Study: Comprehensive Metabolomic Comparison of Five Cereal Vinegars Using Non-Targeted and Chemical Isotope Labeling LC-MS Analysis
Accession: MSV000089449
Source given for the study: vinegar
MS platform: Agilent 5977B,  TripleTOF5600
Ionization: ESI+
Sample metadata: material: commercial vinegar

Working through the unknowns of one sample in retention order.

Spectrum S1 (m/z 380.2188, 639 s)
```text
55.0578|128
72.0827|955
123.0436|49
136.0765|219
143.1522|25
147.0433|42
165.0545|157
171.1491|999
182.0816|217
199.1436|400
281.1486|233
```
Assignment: Tentatively Val-Val-Tyr, CC(C)C(N)C(=O)NC(C(=O)NC(Cc1ccc(O)cc1)C(=O)O)C(C)C or a related isomer (C19H29N3O5, [M+H]+).
Ranked candidates for C19H29N3O5 [M+H]+: Val-Val-Tyr, CC(C)C(N)C(=O)NC(C(=O)NC(Cc1ccc(O)cc1)C(=O)O)C(C)C 41%; something else 59%
Assigned peaks: 281.1486 C14H21N2O4+ (loss of C5H9NO); 199.1436 C10H19N2O2+; 182.0816 C9H12NO3+; 171.1491 C9H19N2O+; 165.0545 C9H9O3+; 136.0765 C8H10NO+; 123.0436 C7H7O2+

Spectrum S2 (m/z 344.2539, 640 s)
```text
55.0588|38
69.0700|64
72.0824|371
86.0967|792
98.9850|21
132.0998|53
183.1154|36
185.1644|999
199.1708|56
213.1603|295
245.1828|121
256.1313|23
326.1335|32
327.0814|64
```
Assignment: Tentatively Val-Leu-Ile, CCC(C)C(NC(=O)C(CC(C)C)NC(=O)C(N)C(C)C)C(=O)O or a related isomer (C17H33N3O4, [M+H]+). Likely class: Polypeptides.
Ranked candidates for C17H33N3O4 [M+H]+: Val-Ile-Ile, CCC(C)C(NC(=O)C(NC(=O)C(N)C(C)C)C(C)CC)C(=O)O 6%; Val-Ile-Leu, CCC(C)C(NC(=O)C(N)C(C)C)C(=O)NC(CC(C)C)C(=O)O 4%; Val-Leu-Ile, CCC(C)C(NC(=O)C(CC(C)C)NC(=O)C(N)C(C)C)C(=O)O 3%; something else 87%
Assigned peaks: 213.1603 C11H21N2O2+; 199.1708 C12H23O2+; 185.1644 C10H21N2O+; 86.0967 C5H12N+; 69.0700 C5H9+

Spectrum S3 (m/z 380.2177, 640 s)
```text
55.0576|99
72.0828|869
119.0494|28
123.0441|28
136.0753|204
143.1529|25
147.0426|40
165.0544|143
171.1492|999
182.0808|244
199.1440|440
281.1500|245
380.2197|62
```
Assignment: Tentatively Val-Val-Tyr, CC(C)C(N)C(=O)NC(C(=O)NC(Cc1ccc(O)cc1)C(=O)O)C(C)C or a related isomer (C19H29N3O5, [M+H]+).
Ranked candidates for C19H29N3O5 [M+H]+: Val-Val-Tyr, CC(C)C(N)C(=O)NC(C(=O)NC(Cc1ccc(O)cc1)C(=O)O)C(C)C 41%; something else 59%
Assigned peaks: 380.2197 C19H30N3O5+ precursor; 281.1500 C14H21N2O4+ (loss of C5H9NO); 199.1440 C10H19N2O2+; 182.0808 C9H12NO3+; 171.1492 C9H19N2O+; 165.0544 C9H9O3+; 136.0753 C8H10NO+

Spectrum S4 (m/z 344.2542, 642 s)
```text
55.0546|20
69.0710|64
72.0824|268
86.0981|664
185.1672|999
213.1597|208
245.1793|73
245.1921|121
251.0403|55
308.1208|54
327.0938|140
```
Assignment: Best ion formula, uncertain: C17H34N3O4+. This scan alone may not settle the call. Much of the strong signal is not assigned to this ion.

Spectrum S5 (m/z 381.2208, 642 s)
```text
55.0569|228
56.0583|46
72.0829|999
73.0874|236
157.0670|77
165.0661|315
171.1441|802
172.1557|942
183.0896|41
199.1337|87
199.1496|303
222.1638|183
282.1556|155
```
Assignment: Best ion formula, uncertain: C19H30N3O5+. The selected precursor is its M+1 isotope peak.

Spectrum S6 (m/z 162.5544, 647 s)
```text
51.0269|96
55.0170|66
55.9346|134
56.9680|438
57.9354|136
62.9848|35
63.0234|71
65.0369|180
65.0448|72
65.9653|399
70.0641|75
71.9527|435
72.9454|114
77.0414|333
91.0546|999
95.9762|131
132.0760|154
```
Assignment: Unknown.

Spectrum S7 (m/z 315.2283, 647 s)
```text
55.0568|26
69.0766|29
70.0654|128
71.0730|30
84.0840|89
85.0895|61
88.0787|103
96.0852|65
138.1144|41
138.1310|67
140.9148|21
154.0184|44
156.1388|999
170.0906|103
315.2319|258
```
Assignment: Formula candidates: C16H31N2O4+ 0.12. Fragments with one fitting formula: 70.0654 C4H8N+.

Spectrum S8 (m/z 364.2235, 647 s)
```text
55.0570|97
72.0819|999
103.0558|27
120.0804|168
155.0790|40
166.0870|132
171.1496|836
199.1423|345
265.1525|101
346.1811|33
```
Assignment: Tentatively Val-Val-Phe, CC(C)C(N)C(=O)NC(C(=O)NC(Cc1ccccc1)C(=O)O)C(C)C or a related isomer (C19H29N3O4, [M+H]+).
Ranked candidates for C19H29N3O4 [M+H]+: Val-Val-Phe, CC(C)C(N)C(=O)NC(C(=O)NC(Cc1ccccc1)C(=O)O)C(C)C 59%; something else 41%
Assigned peaks: 171.1496 C9H19N2O+; 166.0870 C9H12NO2+; 120.0804 C8H10N+; 72.0819 C4H10N+

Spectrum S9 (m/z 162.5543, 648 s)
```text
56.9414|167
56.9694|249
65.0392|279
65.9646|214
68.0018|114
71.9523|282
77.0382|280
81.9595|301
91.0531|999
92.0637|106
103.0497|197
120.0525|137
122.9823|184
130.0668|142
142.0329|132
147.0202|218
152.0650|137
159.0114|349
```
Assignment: No confident match or formula.

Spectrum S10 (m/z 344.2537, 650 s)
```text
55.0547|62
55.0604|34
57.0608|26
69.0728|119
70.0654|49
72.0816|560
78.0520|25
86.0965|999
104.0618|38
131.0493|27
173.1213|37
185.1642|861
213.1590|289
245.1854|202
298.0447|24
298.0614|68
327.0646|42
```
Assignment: Tentatively Val-Leu-Ile, CCC(C)C(NC(=O)C(CC(C)C)NC(=O)C(N)C(C)C)C(=O)O or a related isomer (C17H33N3O4, [M+H]+).
Ranked candidates for C17H33N3O4 [M+H]+: Val-Ile-Ile, CCC(C)C(NC(=O)C(NC(=O)C(N)C(C)C)C(C)CC)C(=O)O 6%; Val-Ile-Leu, CCC(C)C(NC(=O)C(N)C(C)C)C(=O)NC(CC(C)C)C(=O)O 4%; Val-Leu-Ile, CCC(C)C(NC(=O)C(CC(C)C)NC(=O)C(N)C(C)C)C(=O)O 3%; something else 87%
Assigned peaks: 245.1854 C12H25N2O3+ (loss of C5H9NO); 213.1590 C11H21N2O2+; 185.1642 C10H21N2O+; 86.0965 C5H12N+; 72.0816 C4H10N+; 70.0654 C4H8N+; 55.0547 C4H7+

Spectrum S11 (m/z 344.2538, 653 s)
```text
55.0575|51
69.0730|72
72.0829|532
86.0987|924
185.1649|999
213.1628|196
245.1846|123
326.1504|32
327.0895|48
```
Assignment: Best ion formula, uncertain: C17H34N3O4+. This ion alone may not settle the call. Much of the strong signal is not assigned to this ion.

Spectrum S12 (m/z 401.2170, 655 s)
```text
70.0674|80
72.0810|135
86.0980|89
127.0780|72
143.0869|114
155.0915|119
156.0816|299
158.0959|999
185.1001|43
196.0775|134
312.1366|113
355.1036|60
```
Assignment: Fragments with one fitting formula: 156.0816 C11H10N+, 143.0869 C11H11+, 72.0810 C4H10N+.

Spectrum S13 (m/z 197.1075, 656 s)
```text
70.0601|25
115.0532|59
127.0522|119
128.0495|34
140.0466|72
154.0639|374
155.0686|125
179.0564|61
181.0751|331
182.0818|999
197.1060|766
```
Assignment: The ion is C13H13N2+. This scan alone may not settle the call.

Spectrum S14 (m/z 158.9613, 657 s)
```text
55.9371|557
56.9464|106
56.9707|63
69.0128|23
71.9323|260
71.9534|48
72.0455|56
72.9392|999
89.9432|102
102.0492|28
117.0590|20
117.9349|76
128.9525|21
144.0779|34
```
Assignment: Reads as inorganic or metal-containing ion.

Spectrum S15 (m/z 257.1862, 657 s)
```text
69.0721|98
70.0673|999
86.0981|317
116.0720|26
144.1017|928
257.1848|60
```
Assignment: The ion is C13H25N2O3+. Much of the strong signal is not assigned to this ion.

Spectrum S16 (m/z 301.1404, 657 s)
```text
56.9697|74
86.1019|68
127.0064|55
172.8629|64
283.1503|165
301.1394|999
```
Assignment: Best ion formula, uncertain: C16H22NaO4+.

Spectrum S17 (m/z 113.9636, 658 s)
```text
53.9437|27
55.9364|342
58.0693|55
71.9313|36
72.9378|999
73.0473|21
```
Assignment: Reads as inorganic or metal-containing ion.

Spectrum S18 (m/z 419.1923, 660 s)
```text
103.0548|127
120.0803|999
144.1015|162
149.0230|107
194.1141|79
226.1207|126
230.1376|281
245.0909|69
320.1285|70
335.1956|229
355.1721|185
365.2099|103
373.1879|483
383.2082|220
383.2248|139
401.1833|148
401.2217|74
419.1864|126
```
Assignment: Best ion formula, uncertain: C20H27N4O6+.
Assigned peaks: 401.1833 C20H25N4O5+ (loss of H2O); 373.1879 C19H25N4O4+ (loss of CH2O2); 355.1721 C16H25N3O6+•; 335.1956 C18H27N2O4+ (loss of C2N2O2); 245.0909 C13H13N2O3+; 194.1141 C6H16N3O4+; 149.0230 C8H5O3+; 144.1015 C7H14NO2+; 120.0803 C8H10N+; 103.0548 C8H7+

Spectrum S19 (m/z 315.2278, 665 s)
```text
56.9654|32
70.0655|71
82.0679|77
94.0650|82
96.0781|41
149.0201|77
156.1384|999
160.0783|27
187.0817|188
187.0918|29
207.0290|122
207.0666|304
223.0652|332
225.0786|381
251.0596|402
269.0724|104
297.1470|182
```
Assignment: Best ion formula, uncertain: C16H31N2O4+. Much of the strong signal is not assigned to this ion.

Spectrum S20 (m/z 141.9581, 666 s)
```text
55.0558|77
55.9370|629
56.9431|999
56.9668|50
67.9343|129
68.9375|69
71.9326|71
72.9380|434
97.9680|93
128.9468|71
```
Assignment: Reads as inorganic or metal-containing ion.

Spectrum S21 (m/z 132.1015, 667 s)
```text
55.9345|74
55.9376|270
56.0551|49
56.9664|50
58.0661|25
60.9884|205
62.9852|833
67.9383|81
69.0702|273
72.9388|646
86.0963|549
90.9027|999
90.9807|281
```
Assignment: Likely formula C6H13NO2 ([M+H]+, ion C6H14NO2+). Much of the strong signal is not assigned to this ion.

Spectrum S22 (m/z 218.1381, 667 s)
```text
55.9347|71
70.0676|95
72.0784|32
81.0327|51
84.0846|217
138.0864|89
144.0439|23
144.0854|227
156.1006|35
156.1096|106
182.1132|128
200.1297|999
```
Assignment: Best ion formula, uncertain: C10H20NO4+. The call may need more than this one scan.
Assigned peaks: 200.1297 C10H18NO3+ (loss of H2O); 81.0327 C5H5O+

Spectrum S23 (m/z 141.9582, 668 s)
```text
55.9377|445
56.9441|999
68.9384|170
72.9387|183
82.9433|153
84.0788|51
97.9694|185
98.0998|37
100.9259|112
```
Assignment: Reads as inorganic or metal-containing ion.

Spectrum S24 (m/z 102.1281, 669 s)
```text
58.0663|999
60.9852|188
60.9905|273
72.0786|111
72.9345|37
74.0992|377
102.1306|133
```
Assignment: Best ion formula, uncertain: C6H16N+. The call may need more than this one scan.
Ranked candidates: Triethylamine, CCN(CC)CC as [M+H]+ 25%; hexylamine, CCCCCCN as [M+H]+ 7%; diethyl(dimethyl)azanium, CC[N+](C)(C)CC as [M]+ 3%; something else 65%
Assigned peaks: 58.0663 C3H8N+ (loss of C3H8)

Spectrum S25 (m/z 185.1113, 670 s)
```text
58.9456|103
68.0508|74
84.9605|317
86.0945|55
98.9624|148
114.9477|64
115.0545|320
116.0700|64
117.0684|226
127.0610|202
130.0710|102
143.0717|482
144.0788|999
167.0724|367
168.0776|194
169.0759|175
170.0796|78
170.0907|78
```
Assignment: Unassigned.
